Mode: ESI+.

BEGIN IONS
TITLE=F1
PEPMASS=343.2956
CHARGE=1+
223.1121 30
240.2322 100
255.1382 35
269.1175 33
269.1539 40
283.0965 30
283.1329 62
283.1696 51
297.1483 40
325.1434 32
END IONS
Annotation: Ion formula probably C19H39N2O3+. Observed at 607 s.

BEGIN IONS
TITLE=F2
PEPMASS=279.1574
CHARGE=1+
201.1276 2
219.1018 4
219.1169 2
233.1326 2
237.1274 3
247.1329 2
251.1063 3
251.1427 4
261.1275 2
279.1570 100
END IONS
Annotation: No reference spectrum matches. No confident formula. Mass differences fit CH4O to 247.1329. Observed at 615 s.

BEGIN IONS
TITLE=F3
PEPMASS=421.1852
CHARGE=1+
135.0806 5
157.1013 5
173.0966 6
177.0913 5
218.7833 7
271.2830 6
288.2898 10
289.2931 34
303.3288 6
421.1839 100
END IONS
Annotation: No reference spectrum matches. No confident formula. By mass alone: 157.1013 C12H13+, 135.0806 C9H11O+. Observed at 615 s.

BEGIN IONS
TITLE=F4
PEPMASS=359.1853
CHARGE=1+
239.1069 7 C16H15O2+
271.1331 8 C17H19O3+ (loss of C4H8O2)
285.1483 8
299.1273 13
299.1641 12 C19H23O3+ (loss of C2H4O2)
313.1426 7
327.1220 8
327.1584 7
341.1740 9
359.1845 100 C21H27O5+ (precursor)
END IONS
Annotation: Ion formula C21H27O5+; adduct and structure open. Observed at 616 s.

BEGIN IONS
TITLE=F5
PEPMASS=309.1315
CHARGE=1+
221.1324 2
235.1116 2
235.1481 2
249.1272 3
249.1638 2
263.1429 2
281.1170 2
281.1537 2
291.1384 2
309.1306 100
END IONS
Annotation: Likely calcium adduct ion: CaC14H25N2OS+. Observed at 616 s.

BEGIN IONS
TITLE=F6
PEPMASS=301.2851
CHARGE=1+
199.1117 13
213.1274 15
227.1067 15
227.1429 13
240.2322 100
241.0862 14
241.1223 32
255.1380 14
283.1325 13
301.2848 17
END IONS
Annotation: Ion formula probably C17H37N2O2+. Observed at 623 s.

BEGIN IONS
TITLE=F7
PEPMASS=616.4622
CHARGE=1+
57.0342 6 C3H5O+
59.0499 100 C3H7O+
115.0756 6 C6H11O2+
117.0913 56 C6H13O2+
119.0858 5 C9H11+
147.0804 4 C10H11O+
161.0965 4 C11H13O+
175.1331 34 C9H19O3+
233.1746 13 C12H25O4+
303.3359 23
END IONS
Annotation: [M+NH4]+ of C30H62O11, probably PPG (10), CC(O)COC(C)COC(C)COC(C)COC(C)COC(C)COC(C)COC(C)COC(C)COC(C)CO. Class: Organooxygen compounds. Observed at 627 s.
Ranked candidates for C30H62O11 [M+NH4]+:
PPG (10), CC(O)COC(C)COC(C)COC(C)COC(C)COC(C)COC(C)COC(C)COC(C)COC(C)CO 0.79
CC(O)COC(C)COC(C)COC(C)COC(C)COCC(C)OCC(C)OCC(C)OCC(C)OCC(C)O 0.06
something else 0.15

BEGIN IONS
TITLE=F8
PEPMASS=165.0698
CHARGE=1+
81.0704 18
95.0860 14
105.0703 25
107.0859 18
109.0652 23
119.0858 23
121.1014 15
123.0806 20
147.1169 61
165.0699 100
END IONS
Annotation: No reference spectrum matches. No confident formula. Observed at 629 s.

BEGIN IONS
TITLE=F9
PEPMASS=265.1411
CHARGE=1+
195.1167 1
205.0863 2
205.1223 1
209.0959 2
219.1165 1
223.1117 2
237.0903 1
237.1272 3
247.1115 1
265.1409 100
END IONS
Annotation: Ion formula probably C13H22NaO4+. The call may need more than this one scan. Observed at 630 s.

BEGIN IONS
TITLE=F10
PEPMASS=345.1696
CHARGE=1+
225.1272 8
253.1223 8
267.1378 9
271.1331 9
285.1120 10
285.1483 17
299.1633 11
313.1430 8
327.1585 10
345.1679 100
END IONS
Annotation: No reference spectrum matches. No confident formula. Observed at 633 s.

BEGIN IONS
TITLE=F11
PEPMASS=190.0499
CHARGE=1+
81.0706 1
121.0288 1
134.1049 1
149.0235 100 C8H5O3+ (loss of C2H3N)
162.0997 1
162.1281 1
167.0341 2
173.1326 4
190.0499 2 C10H8NO3+ (precursor)
END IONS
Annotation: Ion formula probably C10H8NO3+. Observed at 633 s.

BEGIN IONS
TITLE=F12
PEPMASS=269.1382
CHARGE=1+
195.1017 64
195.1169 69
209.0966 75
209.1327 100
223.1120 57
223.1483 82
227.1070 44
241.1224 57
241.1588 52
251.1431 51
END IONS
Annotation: Ion formula probably C14H21O5+. The call may need more than this one scan. Observed at 635 s.

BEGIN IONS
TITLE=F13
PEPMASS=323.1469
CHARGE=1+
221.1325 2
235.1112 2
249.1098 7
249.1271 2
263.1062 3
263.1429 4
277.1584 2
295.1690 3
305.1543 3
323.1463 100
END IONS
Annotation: Likely metal adduct ion. Observed at 636 s.

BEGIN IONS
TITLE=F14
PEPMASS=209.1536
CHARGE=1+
121.1015 1 C9H13+ (loss of C4H8O2)
135.0806 1 C9H11O+ (loss of C4H10O)
149.0963 2 C10H13O+ (loss of C3H8O)
166.0779 2
167.0855 1
179.0857 1
181.1012 3
193.1225 2 C12H17O2+ (loss of CH4)
194.1092 2
209.1539 100 C13H21O2+ (precursor)
END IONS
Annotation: Ion formula probably C13H21O2+. Observed at 636 s.

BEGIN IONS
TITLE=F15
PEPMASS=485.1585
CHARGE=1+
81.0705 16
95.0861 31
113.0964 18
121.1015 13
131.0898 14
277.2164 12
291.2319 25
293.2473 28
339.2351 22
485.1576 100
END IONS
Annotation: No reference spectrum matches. No confident formula. By mass alone: 121.1015 C9H13+, 113.0964 C7H13O+, 95.0861 C7H11+, 81.0705 C6H9+. Observed at 640 s.

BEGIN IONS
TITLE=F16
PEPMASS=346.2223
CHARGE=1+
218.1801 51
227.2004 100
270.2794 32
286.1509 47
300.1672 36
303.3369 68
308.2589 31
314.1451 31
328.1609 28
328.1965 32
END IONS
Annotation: Ion formula probably C17H32NO6+. The call may need more than this one scan. Observed at 642 s.

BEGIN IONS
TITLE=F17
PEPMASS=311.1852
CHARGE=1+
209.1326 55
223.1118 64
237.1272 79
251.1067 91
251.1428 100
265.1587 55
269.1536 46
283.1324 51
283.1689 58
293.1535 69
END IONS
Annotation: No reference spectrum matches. No confident formula. Observed at 643 s.

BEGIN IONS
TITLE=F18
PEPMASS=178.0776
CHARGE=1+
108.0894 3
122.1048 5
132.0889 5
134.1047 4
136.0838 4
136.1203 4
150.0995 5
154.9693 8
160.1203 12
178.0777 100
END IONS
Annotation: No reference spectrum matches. No confident formula. Observed at 643 s.

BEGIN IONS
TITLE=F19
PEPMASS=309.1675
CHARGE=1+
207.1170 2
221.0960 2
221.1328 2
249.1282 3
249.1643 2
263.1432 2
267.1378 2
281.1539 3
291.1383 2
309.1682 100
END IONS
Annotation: Likely calcium adduct ion: CaC15H29N2S+. Observed at 644 s.

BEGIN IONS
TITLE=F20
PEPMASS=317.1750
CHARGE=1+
229.1224 6 C15H17O2+ (loss of C4H8O2)
243.1379 9 C16H19O2+ (loss of C3H6O2)
257.1171 12 C16H17O3+ (loss of C3H8O)
257.1533 12
271.1692 7 C18H23O2+ (loss of CH2O2)
285.1115 6
285.1485 7 C18H21O3+ (loss of CH4O)
299.1636 9
302.0420 21
317.1741 100 C19H25O4+ (precursor)
END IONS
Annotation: Ion formula C19H25O4+; adduct and structure open. Observed at 645 s.

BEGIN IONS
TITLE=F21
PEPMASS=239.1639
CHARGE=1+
57.0342 3 C3H5O+
111.0444 2 C6H7O2+
121.1015 4 C9H13+
135.1169 3 C10H15+
175.1482 4 C13H19+ (loss of CH2O2 + H2O)
183.1171 2
197.1324 2
211.1119 4
211.1693 8 C13H23O2+ (loss of CO)
239.1644 100 C14H23O3+ (precursor)
END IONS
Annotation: C14H23O3+; most likely C14H22O3 as [M+H]+. No structure assigned. Observed at 645 s.

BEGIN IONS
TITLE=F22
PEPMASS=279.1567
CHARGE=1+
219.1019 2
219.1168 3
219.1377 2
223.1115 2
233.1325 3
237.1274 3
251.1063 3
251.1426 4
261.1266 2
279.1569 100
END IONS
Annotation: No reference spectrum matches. No confident formula. Observed at 646 s.

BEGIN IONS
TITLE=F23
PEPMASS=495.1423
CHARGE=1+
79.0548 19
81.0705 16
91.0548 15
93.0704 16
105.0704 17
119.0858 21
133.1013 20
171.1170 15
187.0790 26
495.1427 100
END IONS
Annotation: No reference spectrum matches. Tentative formulas, best first: C22H27N2O9S+, score 0.17. By mass alone: 171.1170 C13H15+, 133.1013 C10H13+, 119.0858 C9H11+, 105.0704 C8H9+, 93.0704 C7H9+, 91.0548 C7H7+, 81.0705 C6H9+, 79.0548 C6H7+. Observed at 649 s.

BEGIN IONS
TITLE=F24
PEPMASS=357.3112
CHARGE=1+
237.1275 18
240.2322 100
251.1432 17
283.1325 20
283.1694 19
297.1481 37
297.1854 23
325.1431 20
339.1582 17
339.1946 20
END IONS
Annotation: C20H41N2O3+; most likely C20H40N2O3 as [M+H]+. No structure assigned. Observed at 650 s.

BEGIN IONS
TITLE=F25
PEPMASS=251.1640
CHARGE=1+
135.0805 11 C9H11O+
191.1430 23 C13H19O+ (loss of C2H4O2)
195.1169 12
209.1325 12
219.1380 19 C14H19O2+ (loss of CH4O)
223.1117 18
223.1482 12
233.1532 10
236.1196 11
251.1648 100 C15H23O3+ (precursor)
END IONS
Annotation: C15H23O3+; most likely C15H22O3 as [M+H]+. No structure assigned. Observed at 651 s.

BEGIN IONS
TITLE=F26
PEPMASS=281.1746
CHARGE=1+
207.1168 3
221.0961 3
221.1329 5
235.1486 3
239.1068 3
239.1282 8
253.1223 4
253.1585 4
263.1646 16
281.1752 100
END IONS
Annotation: Ion formula C16H25O4+; adduct and structure open. Observed at 652 s.

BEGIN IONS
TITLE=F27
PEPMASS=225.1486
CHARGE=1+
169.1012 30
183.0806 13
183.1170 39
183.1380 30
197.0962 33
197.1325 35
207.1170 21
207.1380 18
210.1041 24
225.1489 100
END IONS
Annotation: C13H21O3+; most likely C13H20O3 as [M+H]+. No structure assigned. Observed at 654 s.

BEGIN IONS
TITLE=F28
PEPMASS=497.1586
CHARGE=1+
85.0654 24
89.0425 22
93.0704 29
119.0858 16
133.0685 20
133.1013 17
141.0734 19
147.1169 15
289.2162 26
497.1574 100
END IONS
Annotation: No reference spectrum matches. No confident formula. By mass alone: 147.1169 C11H15+, 133.1013 C10H13+, 119.0858 C9H11+, 93.0704 C7H9+, 85.0654 C5H9O+. Observed at 656 s.

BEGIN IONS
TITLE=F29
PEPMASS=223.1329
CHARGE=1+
163.0754 11 C10H11O2+ (loss of C3H8O)
163.1118 13 C11H15O+ (loss of C2H4O2)
167.0855 11
181.1012 14
187.1117 13 C13H15O+ (loss of 2 H2O)
195.0806 13
195.1169 27
205.1224 24 C13H17O2+ (loss of H2O)
208.1248 16
223.1331 100 C13H19O3+ (precursor)
END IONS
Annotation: C13H19O3+; most likely C13H18O3 as [M+H]+. No structure assigned. Observed at 657 s.

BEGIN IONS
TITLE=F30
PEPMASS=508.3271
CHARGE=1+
60.0815 4 C3H10N+
73.0290 2
86.0970 3
91.0547 1
104.1074 89 C5H14NO+
121.1014 1
132.1020 21 C6H14NO2+
303.3440 1
476.2032 1
508.3269 100 C28H46NO7+ (precursor)
END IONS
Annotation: Likely CCC=CCC=CCC=CCC=CCC=CCC(=O)OCC(O)COC(OCC[N+](C)(C)C)C(=O)[O-] or a close isomer (C28H45NO7, [M+H]+). Observed at 658 s.
Ranked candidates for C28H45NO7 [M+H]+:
CCC=CCC=CCC=CCC=CCC=CCC(=O)OCC(O)COC(OCC[N+](C)(C)C)C(=O)[O-] 0.70
something else 0.30

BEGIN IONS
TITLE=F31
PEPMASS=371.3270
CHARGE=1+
219.1539 5
268.2635 100 C17H34NO+
293.1537 2
303.3287 3
303.3486 3
311.1276 3
311.1634 3
325.1797 3
353.1740 3
353.2105 2
END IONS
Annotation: Ion formula probably C21H43N2O3+. Observed at 658 s.

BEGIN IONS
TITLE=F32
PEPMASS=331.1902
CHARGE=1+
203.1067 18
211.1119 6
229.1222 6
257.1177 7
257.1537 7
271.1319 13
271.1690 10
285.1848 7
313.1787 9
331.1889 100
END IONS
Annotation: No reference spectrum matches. No confident formula. Mass differences fit CH2O2 to 285.1848, C2H4O2 to 271.1690. Observed at 659 s.

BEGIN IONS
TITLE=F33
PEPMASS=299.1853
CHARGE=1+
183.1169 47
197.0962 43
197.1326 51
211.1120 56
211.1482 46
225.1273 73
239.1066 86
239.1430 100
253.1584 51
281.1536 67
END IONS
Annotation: Likely calcium adduct ion: CaC11H30N3O2Na+. Observed at 661 s.

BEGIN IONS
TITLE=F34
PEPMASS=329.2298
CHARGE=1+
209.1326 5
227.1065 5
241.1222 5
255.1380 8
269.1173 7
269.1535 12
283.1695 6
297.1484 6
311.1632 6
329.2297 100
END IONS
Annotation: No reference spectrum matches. No confident formula. Observed at 661 s.

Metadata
Listed for the study as a whole: Synechococcus, environmental samples
MS platform: Orbitrap QExactive HF
Preparation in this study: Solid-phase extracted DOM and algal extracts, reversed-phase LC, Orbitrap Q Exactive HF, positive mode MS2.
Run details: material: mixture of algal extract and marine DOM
Study: DOM Interlab-LCMS 2021 - lab15
Tags: DOM, Interlab Study
Repository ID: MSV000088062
